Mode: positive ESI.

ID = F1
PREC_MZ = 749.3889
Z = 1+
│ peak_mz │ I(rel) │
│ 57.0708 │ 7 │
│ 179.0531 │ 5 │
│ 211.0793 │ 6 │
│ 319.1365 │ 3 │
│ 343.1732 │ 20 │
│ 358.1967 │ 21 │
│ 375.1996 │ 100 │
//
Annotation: Possibly a dimer of the ion at 375.1996. Low-mass fragments fit 57.0708 C4H9+. Ranked ion formulas (unconfirmed): C35H61N2O13S+, score 0.17. RT 172 s.

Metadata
Source: Mus musculus
Acquired on: Q Exactive Plus
Sample metadata: method: C8 reverse phase, positive polarity, ddMS2, Q Exactive Plus; latitude and longitude as deposited: 35.19 N, 97.44 W; material: lung tissue; extract: methanol-water then dichloromethane-methanol; health: healthy; treatment: uninfected control
Dataset: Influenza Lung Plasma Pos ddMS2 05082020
